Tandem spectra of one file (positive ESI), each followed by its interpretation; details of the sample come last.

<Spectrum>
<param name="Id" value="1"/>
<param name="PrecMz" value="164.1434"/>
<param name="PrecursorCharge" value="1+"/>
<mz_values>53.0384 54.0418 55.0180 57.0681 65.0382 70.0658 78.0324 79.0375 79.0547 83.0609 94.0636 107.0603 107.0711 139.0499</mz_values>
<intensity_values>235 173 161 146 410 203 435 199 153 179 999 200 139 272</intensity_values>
<annotation>"C4H5+" "" "" "" "C5H5+ (C6H13N lost)" "C4H8N+ (C7H10 lost)" "C5H4N+ (C6H14 lost)" "" "C6H7+ (C5H11N lost)" "" "C6H8N+ (C5H10 lost)" "" "" ""</annotation>
</Spectrum>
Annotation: Ion C11H18N+, likely [M+H]+ of C11H17N; structure open. Eluted at 57 s.
Ranked candidates: 0.10 3-methyl-1-pentylpyridin-1-ium, CCCCC[n+]1cccc(C)c1 as [M]+; 0.08 3-hexylpyridine, CCCCCCc1cccnc1 as [M+H]+; 0.82 something else

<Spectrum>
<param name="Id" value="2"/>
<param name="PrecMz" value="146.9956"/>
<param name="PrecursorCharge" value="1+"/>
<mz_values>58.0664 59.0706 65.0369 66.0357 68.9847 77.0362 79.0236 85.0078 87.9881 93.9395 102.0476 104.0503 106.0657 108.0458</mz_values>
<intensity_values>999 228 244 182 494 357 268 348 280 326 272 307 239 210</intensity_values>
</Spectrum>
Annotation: Likely inorganic or metal-containing ion. This scan alone may not settle the call. Eluted at 23 s.

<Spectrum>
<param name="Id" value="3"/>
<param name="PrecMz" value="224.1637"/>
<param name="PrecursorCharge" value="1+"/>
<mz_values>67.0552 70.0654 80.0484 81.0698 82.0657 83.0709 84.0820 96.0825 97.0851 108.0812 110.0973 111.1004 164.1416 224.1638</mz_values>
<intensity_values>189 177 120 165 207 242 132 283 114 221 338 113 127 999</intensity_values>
<annotation>"C5H7+" "C4H8N+" "C5H6N+" "C6H9+" "C5H8N+" "" "C5H10N+" "" "" "C7H10N+" "C7H12N+" "" "C11H18N+ (C2H4O2 lost)" "precursor"</annotation>
</Spectrum>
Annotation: Ion formula probably C13H22NO2+. Eluted at 26 s.

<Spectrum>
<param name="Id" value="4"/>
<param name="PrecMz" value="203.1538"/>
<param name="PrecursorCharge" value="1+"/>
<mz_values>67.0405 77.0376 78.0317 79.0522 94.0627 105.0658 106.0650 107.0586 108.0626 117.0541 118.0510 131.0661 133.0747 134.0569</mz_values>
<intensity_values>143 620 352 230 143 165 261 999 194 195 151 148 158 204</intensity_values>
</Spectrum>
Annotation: Ion formula probably C13H19N2+. Some main peaks are unassigned, so the spectrum may be mixed. Eluted at 72 s.

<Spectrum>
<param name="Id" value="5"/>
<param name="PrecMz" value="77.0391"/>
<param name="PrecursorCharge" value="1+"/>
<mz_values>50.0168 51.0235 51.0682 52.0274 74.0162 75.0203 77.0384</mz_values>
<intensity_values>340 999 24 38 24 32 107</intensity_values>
<annotation>"" "C4H3+ (C2H2 lost)" "" "" "" "" "precursor"</annotation>
</Spectrum>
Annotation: Ion formula probably C6H5+. Eluted at 34 s.

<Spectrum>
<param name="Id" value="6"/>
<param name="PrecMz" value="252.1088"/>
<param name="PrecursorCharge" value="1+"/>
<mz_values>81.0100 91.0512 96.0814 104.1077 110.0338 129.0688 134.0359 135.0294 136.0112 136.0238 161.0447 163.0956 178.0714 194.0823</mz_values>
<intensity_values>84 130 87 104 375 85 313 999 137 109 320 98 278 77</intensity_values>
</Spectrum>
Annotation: Ranked ion formulas (unconfirmed): C10H14N5O3+ (score 0.75, explains 85%). If right, neutral C10H13N5O3, [M+H]+. If C10H14N5O3+: fragment formulas: 178.0714 C7H8N5O+, 161.0447 C7H5N4O+, 135.0294 C5H3N4O+, 110.0338 C4H4N3O+, 96.0814 C6H10N+, 91.0512 C2H7N2O2+. Precursor loses C3H9NO2 to 161.0447. Eluted at 60 s.

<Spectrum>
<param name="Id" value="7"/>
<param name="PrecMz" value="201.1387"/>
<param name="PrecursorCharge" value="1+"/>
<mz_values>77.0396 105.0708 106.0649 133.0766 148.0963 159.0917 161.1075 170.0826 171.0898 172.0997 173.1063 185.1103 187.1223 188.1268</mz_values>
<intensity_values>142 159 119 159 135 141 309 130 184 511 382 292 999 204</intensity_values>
<annotation>"C6H5+" "C8H9+ (C5H8N2 lost)" "C7H8N+ (C6H9N lost)" "C8H9N2+ (C5H8 lost)" "" "C10H11N2+ (C3H6 lost)" "C10H13N2+ (C3H4 lost)" "" "" "" "C11H13N2+ (C2H4 lost)" "" "C12H15N2+ (CH2 lost)" ""</annotation>
</Spectrum>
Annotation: Ion C13H17N2+, likely [M+H]+ of C13H16N2; structure open. Eluted at 82 s.

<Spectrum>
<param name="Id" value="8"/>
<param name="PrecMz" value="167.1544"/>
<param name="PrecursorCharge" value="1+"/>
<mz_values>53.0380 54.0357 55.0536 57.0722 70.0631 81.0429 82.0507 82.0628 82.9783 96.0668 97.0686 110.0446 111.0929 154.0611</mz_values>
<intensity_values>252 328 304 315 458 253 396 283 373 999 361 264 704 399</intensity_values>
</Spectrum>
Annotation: Ion formula probably C10H19N2+. Some main peaks are unassigned, so the spectrum may be mixed. Eluted at 67 s.

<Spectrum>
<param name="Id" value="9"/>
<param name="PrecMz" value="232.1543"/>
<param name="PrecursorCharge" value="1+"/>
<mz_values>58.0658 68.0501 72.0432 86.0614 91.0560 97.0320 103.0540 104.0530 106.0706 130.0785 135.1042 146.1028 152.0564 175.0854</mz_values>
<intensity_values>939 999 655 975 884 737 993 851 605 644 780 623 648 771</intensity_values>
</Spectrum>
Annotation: Ion formula probably C11H22NO4+. This scan alone may not settle the call. Eluted at 30 s.

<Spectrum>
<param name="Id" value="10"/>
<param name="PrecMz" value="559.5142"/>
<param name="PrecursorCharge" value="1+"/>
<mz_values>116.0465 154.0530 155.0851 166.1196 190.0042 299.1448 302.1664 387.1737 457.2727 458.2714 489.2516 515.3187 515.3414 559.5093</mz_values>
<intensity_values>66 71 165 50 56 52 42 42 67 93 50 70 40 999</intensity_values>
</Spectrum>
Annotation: No confident match or formula. Eluted at 304 s.

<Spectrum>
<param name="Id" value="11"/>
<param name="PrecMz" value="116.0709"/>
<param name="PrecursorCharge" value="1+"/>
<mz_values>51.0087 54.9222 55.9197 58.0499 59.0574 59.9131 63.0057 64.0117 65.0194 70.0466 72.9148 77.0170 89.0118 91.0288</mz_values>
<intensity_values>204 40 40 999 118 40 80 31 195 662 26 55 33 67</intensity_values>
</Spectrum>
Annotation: Composition C5H10NO2+; not identified further. Some main peaks are unassigned, so the spectrum may be mixed. Eluted at 59 s.

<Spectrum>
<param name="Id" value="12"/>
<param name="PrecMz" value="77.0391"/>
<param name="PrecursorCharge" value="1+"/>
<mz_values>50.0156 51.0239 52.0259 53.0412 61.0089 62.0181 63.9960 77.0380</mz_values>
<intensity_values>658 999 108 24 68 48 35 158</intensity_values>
<annotation>"" "C4H3+ (C2H2 lost)" "" "" "" "" "" "precursor"</annotation>
</Spectrum>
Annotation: Composition C6H5+; not identified further. Eluted at 38 s.

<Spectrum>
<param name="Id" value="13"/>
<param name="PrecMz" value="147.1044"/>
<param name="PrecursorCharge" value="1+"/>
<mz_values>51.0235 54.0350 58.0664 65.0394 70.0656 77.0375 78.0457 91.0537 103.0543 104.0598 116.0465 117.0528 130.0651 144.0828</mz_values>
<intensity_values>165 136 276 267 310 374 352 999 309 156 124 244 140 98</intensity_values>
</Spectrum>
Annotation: Fragments with one fitting formula: 103.0543 C8H7+. Eluted at 50 s.

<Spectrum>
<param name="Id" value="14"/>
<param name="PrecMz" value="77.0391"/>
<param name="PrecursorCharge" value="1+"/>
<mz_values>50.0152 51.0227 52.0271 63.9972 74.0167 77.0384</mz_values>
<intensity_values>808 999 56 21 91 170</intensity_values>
<annotation>"" "C4H3+ (C2H2 lost)" "" "" "" "precursor"</annotation>
</Spectrum>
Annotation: Composition C6H5+; not identified further. Eluted at 36 s.

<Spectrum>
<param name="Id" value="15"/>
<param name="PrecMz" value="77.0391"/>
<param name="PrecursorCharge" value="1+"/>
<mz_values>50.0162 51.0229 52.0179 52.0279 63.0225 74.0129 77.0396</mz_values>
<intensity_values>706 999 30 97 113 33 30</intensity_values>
<annotation>"" "C4H3+ (C2H2 lost)" "" "" "C5H3+ (CH2 lost)" "" "precursor"</annotation>
</Spectrum>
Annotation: Composition C6H5+; not identified further. Eluted at 37 s.

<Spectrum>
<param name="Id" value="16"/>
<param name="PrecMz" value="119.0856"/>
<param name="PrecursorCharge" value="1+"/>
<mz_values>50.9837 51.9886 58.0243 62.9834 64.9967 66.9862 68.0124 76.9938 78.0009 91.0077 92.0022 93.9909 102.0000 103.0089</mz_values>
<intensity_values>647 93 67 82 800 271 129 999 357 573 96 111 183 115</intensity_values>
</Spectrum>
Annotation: Composition C9H11+; not identified further. This scan alone may not settle the call. Some main peaks are unassigned, so the spectrum may be mixed. Eluted at 168 s.

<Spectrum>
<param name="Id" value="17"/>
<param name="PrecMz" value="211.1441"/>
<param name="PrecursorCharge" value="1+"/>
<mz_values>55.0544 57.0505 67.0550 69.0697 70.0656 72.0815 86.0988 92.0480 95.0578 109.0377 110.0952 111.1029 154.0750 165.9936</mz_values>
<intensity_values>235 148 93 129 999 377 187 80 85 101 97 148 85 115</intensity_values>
<annotation>"C4H7+" "" "C5H7+" "C5H9+" "C4H8N+" "C4H10N+" "" "C6H6N+" "" "" "C7H12N+" "" "" ""</annotation>
</Spectrum>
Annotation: Ion C11H19N2O2+, likely [M+H]+ of C11H18N2O2; structure open. Class: Carboxylic acids and derivatives. Eluted at 72 s.

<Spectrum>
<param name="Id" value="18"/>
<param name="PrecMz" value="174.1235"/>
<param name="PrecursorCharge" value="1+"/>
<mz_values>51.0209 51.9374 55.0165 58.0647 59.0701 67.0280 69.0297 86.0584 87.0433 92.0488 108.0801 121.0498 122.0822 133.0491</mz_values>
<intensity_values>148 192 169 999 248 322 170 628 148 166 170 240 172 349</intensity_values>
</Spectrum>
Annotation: Composition C7H16N3O2+; not identified further. This scan alone may not settle the call. Some main peaks are unassigned, so the spectrum may be mixed. Eluted at 32 s.

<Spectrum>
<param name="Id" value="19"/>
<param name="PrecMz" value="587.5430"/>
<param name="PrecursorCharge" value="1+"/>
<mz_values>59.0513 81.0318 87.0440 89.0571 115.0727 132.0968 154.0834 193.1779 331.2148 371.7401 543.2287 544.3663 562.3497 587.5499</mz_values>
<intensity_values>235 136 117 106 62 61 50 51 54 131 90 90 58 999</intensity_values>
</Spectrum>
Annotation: Ion formula probably C36H72N2NaO2+. Another ion of the same compound would help confirm this. Eluted at 295 s.

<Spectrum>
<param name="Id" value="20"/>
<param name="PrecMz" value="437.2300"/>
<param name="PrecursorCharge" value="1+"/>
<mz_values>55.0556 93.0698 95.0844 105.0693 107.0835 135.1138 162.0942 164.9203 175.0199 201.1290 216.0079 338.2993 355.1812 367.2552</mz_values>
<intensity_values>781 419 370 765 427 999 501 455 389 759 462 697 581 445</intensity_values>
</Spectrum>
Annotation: Fragments with one fitting formula: 93.0698 C7H9+, 55.0556 C4H7+. Eluted at 209 s.

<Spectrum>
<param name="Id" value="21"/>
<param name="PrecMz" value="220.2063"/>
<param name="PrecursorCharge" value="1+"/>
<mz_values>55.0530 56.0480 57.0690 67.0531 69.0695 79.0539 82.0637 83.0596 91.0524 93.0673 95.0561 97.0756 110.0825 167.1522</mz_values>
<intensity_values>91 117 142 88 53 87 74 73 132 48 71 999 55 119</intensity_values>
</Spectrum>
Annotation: Ion formula probably C15H26N+. Some main peaks are unassigned, so the spectrum may be mixed. Eluted at 115 s.

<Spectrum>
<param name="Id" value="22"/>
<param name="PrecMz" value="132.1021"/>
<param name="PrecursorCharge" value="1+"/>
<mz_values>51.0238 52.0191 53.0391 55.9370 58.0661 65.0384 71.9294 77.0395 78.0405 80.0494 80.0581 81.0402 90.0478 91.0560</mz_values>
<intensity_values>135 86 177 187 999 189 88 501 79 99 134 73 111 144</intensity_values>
<annotation>"C4H3+ (C2H11NO2 lost)" "C3H2N+ (C3H12O2 lost)" "C4H5+ (C2H9NO2 lost)" "" "C3H8N+ (C3H6O2 lost)" "C5H5+ (CH9NO2 lost)" "" "" "" "C5H6N+ (CH8O2 lost)" "" "" "" ""</annotation>
</Spectrum>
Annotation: Composition C6H14NO2+; not identified further. This scan alone may not settle the call. Eluted at 69 s.

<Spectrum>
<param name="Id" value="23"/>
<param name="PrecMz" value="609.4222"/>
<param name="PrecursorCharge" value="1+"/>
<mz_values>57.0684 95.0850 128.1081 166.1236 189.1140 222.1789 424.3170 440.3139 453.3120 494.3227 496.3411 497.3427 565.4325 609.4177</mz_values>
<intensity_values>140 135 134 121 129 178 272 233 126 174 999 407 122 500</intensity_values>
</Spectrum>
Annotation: Precursor loses CO2 to 565.4325. Fragments with one fitting formula: 166.1236 C10H16NO+, 128.1081 C7H14NO+, 57.0684 C4H9+. Eluted at 257 s.

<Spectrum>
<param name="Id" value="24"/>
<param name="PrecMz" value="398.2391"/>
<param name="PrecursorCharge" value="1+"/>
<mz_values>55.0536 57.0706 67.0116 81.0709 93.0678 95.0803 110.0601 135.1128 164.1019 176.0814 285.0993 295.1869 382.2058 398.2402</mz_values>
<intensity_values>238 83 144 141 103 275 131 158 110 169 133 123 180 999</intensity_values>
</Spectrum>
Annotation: Fragments with one fitting formula: 81.0709 C6H9+, 57.0706 C4H9+, 55.0536 C4H7+. Eluted at 301 s.

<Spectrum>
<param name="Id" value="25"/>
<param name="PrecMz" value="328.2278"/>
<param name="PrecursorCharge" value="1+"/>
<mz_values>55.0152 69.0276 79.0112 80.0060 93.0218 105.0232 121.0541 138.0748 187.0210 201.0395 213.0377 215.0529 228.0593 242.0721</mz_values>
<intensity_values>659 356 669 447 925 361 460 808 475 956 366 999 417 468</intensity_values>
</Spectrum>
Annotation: Ion formula probably C21H30NO2+. This scan alone may not settle the call. Some main peaks are unassigned, so the spectrum may be mixed. Eluted at 124 s.

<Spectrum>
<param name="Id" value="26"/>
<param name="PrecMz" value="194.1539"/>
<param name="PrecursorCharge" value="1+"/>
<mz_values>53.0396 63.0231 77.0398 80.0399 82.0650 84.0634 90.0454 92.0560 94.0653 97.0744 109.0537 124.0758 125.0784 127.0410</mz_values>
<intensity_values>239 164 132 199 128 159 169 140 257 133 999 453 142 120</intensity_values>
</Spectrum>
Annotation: Ion C12H20NO+, likely [M+H]+ of C12H19NO; structure open. Eluted at 85 s.

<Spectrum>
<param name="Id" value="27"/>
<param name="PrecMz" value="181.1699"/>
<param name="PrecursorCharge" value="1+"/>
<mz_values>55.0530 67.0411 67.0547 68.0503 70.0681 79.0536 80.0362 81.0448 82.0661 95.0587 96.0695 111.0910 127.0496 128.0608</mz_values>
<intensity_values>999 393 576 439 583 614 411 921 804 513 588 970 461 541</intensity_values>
<annotation>"C4H7+" "" "C5H7+" "C4H6N+" "" "C6H7+" "" "C4H5N2+" "C5H8N+ (C6H13N lost)" "" "" "C6H11N2+ (C5H10 lost)" "" ""</annotation>
</Spectrum>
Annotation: Ion formula probably C11H21N2+. Eluted at 90 s.

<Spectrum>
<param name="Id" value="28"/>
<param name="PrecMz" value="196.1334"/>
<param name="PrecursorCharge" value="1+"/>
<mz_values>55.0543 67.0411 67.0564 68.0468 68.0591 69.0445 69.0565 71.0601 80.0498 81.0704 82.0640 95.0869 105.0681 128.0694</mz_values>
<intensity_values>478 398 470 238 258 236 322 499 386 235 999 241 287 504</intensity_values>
<annotation>"C4H7+" "" "" "" "" "" "" "" "C5H6N+" "C6H9+" "C5H8N+" "C7H11+" "" "C6H10NO2+ (C5H8 lost)"</annotation>
</Spectrum>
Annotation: Ion formula probably C11H18NO2+. Eluted at 27 s.

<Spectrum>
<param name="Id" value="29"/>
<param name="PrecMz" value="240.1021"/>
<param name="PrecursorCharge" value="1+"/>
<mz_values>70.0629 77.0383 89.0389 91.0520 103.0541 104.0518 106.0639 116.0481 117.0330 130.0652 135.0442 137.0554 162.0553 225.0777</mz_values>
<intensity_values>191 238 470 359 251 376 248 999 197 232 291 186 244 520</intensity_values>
<annotation>"" "C6H5+" "C7H5+" "" "C8H7+" "" "C7H8N+" "C8H6N+" "C8H5O+" "C9H8N+" "C8H7O2+" "" "C9H8NO2+ (C6H6 lost)" ""</annotation>
</Spectrum>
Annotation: Ion formula probably C15H14NO2+. Eluted at 56 s.

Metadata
Species named by the depositors: Marine sponges, algae and tunicates
Study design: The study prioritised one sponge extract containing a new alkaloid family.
Material: marine sponge n-BuOH extract
Extract: n-BuOH partition of EtOH extract
Method: UPLC-QTOF MS/MS, Agilent 6545
Title: Marine Specimens Lab
